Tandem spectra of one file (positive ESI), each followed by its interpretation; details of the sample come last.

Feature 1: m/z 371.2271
(89.059, 100) "C4H9O2+"; (90.063, 2); (107.069, 3); (133.085, 82); (134.088, 4); (177.111, 17) "C8H17O4+"; (205.089, 3)
-> [M+H]+ of C16H34O9; a weak lead is Octaethylene glycol, OCCOCCOCCOCCOCCOCCOCCOCCO or something close to it. This ion alone may not settle the call. Retention time: 177 s.

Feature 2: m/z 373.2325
(83.046, 4); (100.075, 5) "C5H10NO+"; (100.112, 22) "C6H14N+"; (111.043, 15) "C6H7O2+"; (126.090, 3); (128.071, 16) "C6H10NO2+"; (140.068, 5); (166.158, 3)
(182.154, 100) "C11H20NO+"; (183.161, 6); (192.139, 4); (210.148, 87) "C12H20NO2+"; (211.152, 15); (227.179, 8) "C17H23+"; (228.158, 10); (245.184, 4)
(337.212, 6) "C18H29N2O4+"; (355.221, 5)
-> Likely O=C(O)CCCCC(=O)NCCCCCCNC(=O)CCCCC(=O)O (C18H32N2O6, [M+H]+). Retention time: 201 s.
Structure candidates for C18H32N2O6 [M+H]+, most likely first: O=C(O)CCCCC(=O)NCCCCCCNC(=O)CCCCC(=O)O: 0.78; none of these: 0.22

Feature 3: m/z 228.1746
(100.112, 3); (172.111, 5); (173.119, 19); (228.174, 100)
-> Ion formula C16H22N+; adduct and structure open. A better scan would help confirm this. Retention time: 218 s.

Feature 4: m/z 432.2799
(87.042, 4); (89.059, 77) "C4H9O2+ from *CCOCCO"; (90.063, 4); (131.069, 3); (133.085, 100) "C6H13O3+ from *CCOCCOCCO"; (134.088, 7); (175.096, 2); (177.111, 32) "C8H17O4+ from *CCOCCOCCOCCO"
(178.115, 3); (221.136, 5); (227.106, 5) "C15H15O2+"; (283.176, 2); (362.244, 4); (371.226, 3); (415.253, 9) "C18H39O10+"; (416.254, 3)
-> Likely Nonaethylene glycol, OCCOCCOCCOCCOCCOCCOCCOCCOCCO (C18H38O10, [M+NH4]+). Retention time: 186 s.
Structure candidates for C18H38O10 [M+NH4]+, most likely first: Nonaethylene glycol, OCCOCCOCCOCCOCCOCCOCCOCCOCCO: 0.87; none of these: 0.13

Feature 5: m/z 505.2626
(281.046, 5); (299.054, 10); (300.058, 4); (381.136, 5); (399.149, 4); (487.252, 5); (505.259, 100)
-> Reads as siloxane background ion. A better scan would help confirm this. Retention time: 246 s.

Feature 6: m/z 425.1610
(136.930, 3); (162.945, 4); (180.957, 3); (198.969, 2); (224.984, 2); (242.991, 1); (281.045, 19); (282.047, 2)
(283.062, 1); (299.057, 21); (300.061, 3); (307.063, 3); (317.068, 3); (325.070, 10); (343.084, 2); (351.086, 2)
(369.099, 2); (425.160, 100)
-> Reads as metal adduct ion. Retention time: 267 s.

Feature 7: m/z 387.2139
(83.084, 3); (89.059, 100) "C4H9O2+"; (90.063, 5); (98.983, 20) "H4O4P+"; (101.095, 19) "C6H13O+ from *CCOCCCC"; (124.999, 17) "C2H6O4P+"; (145.121, 38) "C8H17O2+ from *CCOCCOCCCC"; (146.125, 3)
(169.025, 5) "C4H10O5P+"; (187.036, 18) "C4H12O6P+"; (243.098, 20) "C8H20O6P+ from *OP(=O)(O)OCCOCCOCCCC"
-> Likely bis[2-(2-butoxyethoxy)ethyl] hydrogen phosphate, CCCCOCCOCCOP(=O)(O)OCCOCCOCCCC (C16H35O8P, [M+H]+). Retention time: 267 s.
Structure candidates for C16H35O8P [M+H]+, most likely first: bis[2-(2-butoxyethoxy)ethyl] hydrogen phosphate, CCCCOCCOCCOP(=O)(O)OCCOCCOCCCC: 0.70; none of these: 0.30

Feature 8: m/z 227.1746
(83.048, 8) "C5H7O+"; (83.085, 10) "C6H11+"; (100.075, 8) "C5H10NO+"; (100.111, 100) "C6H14N+"; (111.043, 10) "C6H7O2+"; (112.075, 6) "C6H10NO+"; (126.090, 10) "C7H12NO+"; (140.106, 13) "C8H14NO+"
(141.114, 32); (143.117, 9); (154.122, 83) "C9H16NO+"; (155.124, 7); (182.153, 93) "C11H20NO+"; (183.156, 9); (199.180, 38) "C11H23N2O+"; (209.164, 10) "C12H21N2O+"
(210.148, 8) "C12H20NO2+"; (225.159, 22)
-> Tentatively 1,8-diazacyclotetradecane-2,7-dione, O=C1CCCCC(=O)NCCCCCCN1 (C12H22N2O2, [M+H]+). Retention time: 212 s.
Structure candidates for C12H22N2O2 [M+H]+, most likely first: 1,8-diazacyclotetradecane-2,7-dione, O=C1CCCCC(=O)NCCCCCCN1: 0.58; none of these: 0.42

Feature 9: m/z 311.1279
(166.015, 6); (179.050, 4) "C13H7O+"; (181.064, 5) "C13H9O+"; (184.029, 4); (217.083, 6); (224.912, 5); (227.105, 4); (247.109, 10)
(249.157, 19); (250.163, 4); (265.121, 90) "C18H17O2+"; (266.123, 19); (283.133, 100) "C18H19O3+"; (284.136, 9); (301.142, 52); (302.148, 7)
(311.129, 16) "precursor"
-> Ion formula probably C19H19O4+. Retention time: 109 s.

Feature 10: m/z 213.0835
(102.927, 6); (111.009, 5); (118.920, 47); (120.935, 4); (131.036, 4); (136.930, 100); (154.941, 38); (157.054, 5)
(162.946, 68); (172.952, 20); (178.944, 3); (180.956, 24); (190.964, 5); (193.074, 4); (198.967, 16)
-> Reads as inorganic or metal-containing ion. Retention time: 267 s.

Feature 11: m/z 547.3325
(87.043, 12) "C4H7O2+"; (89.059, 79) "C4H9O2+"; (90.062, 5); (117.091, 2); (131.068, 5); (133.085, 100) "C6H13O3+"; (134.089, 9); (161.116, 2)
(175.095, 3); (177.111, 26) "C8H17O4+"; (178.113, 3); (221.139, 4)
-> Ion formula probably C24H51O13+. This ion alone may not settle the call. Retention time: 205 s.

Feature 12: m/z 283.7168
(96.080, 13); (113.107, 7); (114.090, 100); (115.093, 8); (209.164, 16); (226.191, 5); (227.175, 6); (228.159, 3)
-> Unknown. Retention time: 219 s.

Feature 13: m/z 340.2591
(96.080, 24) "C6H10N+"; (97.064, 2); (113.107, 21) "C6H13N2+"; (114.090, 62) "C6H12NO+"; (115.093, 4); (208.180, 3); (209.164, 100) "C12H21N2O+"; (210.167, 12)
(226.191, 17) "C12H24N3O+"; (227.175, 47) "C12H23N2O2+"; (228.162, 5); (322.248, 77) "C18H32N3O2+"; (323.251, 12); (340.259, 61) "precursor"
-> Likely O=C1CCCCCNC(=O)CCCCCNC(=O)CCCCCN1 (C18H33N3O3, [M+H]+). Retention time: 178 s.
Structure candidates for C18H33N3O3 [M+H]+, most likely first: O=C1CCCCCNC(=O)CCCCCNC(=O)CCCCCN1: 0.75; none of these: 0.25

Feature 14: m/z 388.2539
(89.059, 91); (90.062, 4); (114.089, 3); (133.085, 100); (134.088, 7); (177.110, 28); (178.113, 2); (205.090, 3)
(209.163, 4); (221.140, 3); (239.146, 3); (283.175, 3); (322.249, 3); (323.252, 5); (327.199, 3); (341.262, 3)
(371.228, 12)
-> Ion formula C16H38NO9+; adduct and structure open. A better scan would help confirm this. Retention time: 178 s.

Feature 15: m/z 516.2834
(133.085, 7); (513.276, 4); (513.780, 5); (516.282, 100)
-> Ion formula probably C22H46NO10S+. A better scan would help confirm this. Retention time: 242 s.

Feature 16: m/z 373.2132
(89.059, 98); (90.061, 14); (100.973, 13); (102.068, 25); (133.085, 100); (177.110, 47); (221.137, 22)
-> Probably not a sample metabolite as such: magnesium adduct ion, MgC17H35NO4S+. Retention time: 223 s.

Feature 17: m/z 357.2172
(100.075, 6); (100.112, 8) "C6H14N+"; (114.092, 9) "C6H12NO+"; (115.094, 3); (130.065, 33) "C9H8N+"; (178.891, 4); (182.153, 18) "C11H20NO+"; (183.156, 4)
(210.146, 7); (228.158, 9); (357.216, 100) "precursor"
-> Ion formula probably C21H29N2O3+. Retention time: 190 s.

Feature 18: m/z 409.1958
(89.059, 3); (146.981, 18) "C2H5NaO4P+"; (185.114, 100) "C8H18NaO3+"; (186.117, 9); (191.007, 12) "C4H9NaO5P+"; (247.069, 18) "C8H17NaO5P+"; (265.080, 85) "C8H19NaO6P+"; (266.084, 7)
(291.096, 3); (321.143, 9) "C12H27NaO6P+"; (409.195, 82) "precursor"
-> Tentatively bis[2-(2-butoxyethoxy)ethyl] hydrogen phosphate, CCCCOCCOCCOP(=O)(O)OCCOCCOCCCC (C16H35O8P, [M+Na]+). Retention time: 267 s.
Structure candidates for C16H35O8P [M+Na]+, most likely first: bis[2-(2-butoxyethoxy)ethyl] hydrogen phosphate, CCCCOCCOCCOP(=O)(O)OCCOCCOCCCC: 0.69; none of these: 0.31

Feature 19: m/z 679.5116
(100.111, 3) "C6H14N+"; (209.165, 8) "C12H21N2O+"; (210.148, 9) "C12H20NO2+"; (226.193, 1); (228.159, 2) "C12H22NO3+"; (309.252, 2) "C18H33N2O2+"; (326.280, 3) "C18H36N3O2+"; (336.229, 5) "C18H30N3O3+"
(343.308, 1); (435.333, 5) "C24H43N4O3+"; (436.325, 2); (452.361, 4) "C26H48N2O4+•"; (453.348, 2); (552.449, 3); (562.397, 1) "C30H52N5O5+"; (661.501, 16) "C36H65N6O5+"
(662.506, 7); (679.512, 100) "precursor"
-> Tentatively O=C1CCCCC(=O)NCCCCCCNC(=O)CCCCC(=O)NCCCCCCNC(=O)CCCCC(=O)NCCCCCCN1 (C36H66N6O6, [M+H]+). Retention time: 238 s.
Structure candidates for C36H66N6O6 [M+H]+, most likely first: O=C1CCCCC(=O)NCCCCCCNC(=O)CCCCC(=O)NCCCCCCNC(=O)CCCCC(=O)NCCCCCCN1: 0.60; none of these: 0.40

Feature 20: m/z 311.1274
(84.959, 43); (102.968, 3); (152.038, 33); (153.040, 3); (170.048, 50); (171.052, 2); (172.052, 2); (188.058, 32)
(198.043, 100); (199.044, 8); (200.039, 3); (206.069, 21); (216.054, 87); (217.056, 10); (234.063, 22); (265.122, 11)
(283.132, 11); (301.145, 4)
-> Probably not a sample metabolite as such: calcium adduct ion, CaC13H23N2O4+. Retention time: 76 s.

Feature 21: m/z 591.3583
(87.044, 7) "C4H7O2+"; (89.059, 87) "C4H9O2+"; (90.061, 2); (117.092, 2); (131.070, 7) "C6H11O3+"; (133.085, 100) "C6H13O3+"; (134.089, 7); (135.088, 2)
(175.095, 5) "C8H15O4+"; (177.110, 26); (178.112, 2); (221.137, 5) "C10H21O5+"; (265.161, 2)
-> [M+H]+ of C26H54O14; a weak lead is HO-PEG13-OH, OCCOCCOCCOCCOCCOCCOCCOCCOCCOCCOCCOCCOCCO or something close to it. This ion alone may not settle the call. Retention time: 210 s.

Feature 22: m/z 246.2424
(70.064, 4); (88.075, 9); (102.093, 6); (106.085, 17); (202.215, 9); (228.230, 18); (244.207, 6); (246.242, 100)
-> Ion formula C14H32NO2+; adduct and structure open. A better scan would help confirm this. Retention time: 276 s.

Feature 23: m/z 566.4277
(100.112, 5) "C6H14N+"; (196.169, 12) "C12H22NO+"; (209.164, 14) "C12H21N2O+"; (210.149, 11) "C12H20NO2+"; (211.153, 3); (213.195, 6); (223.145, 2); (226.191, 3) "C12H24N3O+"
(322.249, 12) "C18H32N3O2+"; (323.240, 4); (336.227, 4) "C18H30N3O3+"; (339.274, 5) "C18H35N4O2+"; (341.247, 4); (439.363, 13) "C24H47N4O3+"; (440.367, 4); (548.415, 27) "C30H54N5O4+"
(549.421, 11); (566.427, 100) "precursor"
-> C30H56N5O5+; most likely C30H55N5O5 as [M+H]+. No structure assigned. Retention time: 226 s.

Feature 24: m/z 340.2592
(83.085, 7) "C6H11+"; (100.075, 7) "C5H10NO+"; (100.111, 100) "C6H14N+"; (101.115, 9); (110.059, 6) "C6H8NO+"; (111.043, 12) "C6H7O2+"; (128.069, 8); (141.114, 31)
(182.153, 99) "C11H20NO+"; (183.156, 12); (199.180, 22) "C11H23N2O+"; (209.164, 40) "C12H21N2O+"; (210.148, 58) "C12H20NO2+"; (211.152, 6); (213.177, 35); (226.191, 13) "C12H24N3O+"
(227.175, 28) "C12H23N2O2+"; (326.279, 17)
-> Ion formula probably C18H34N3O3+. Retention time: 237 s.
Structure candidates for C18H33N3O3 [M+H]+, most likely first: O=C1CCCCCNC(=O)CCCCC(=O)NCCCCCCN1 (in silico): 0.23; none of these: 0.77

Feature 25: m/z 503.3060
(87.042, 9); (89.059, 100) "C4H9O2+"; (90.064, 5); (131.068, 2); (133.085, 79); (134.089, 7); (177.112, 21) "C8H17O4+"; (178.116, 2)
(221.139, 4)
-> Tentatively undecaethylene glycol, OCCOCCOCCOCCOCCOCCOCCOCCOCCOCCOCCO (C22H46O12, [M+H]+). This ion alone may not settle the call. Retention time: 200 s.

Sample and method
Source given for the study: Marine Sediment
Instrument: impact
This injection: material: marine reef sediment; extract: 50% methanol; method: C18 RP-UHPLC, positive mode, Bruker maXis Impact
Title: SEED Sediment Samples Dec 2018
Accession: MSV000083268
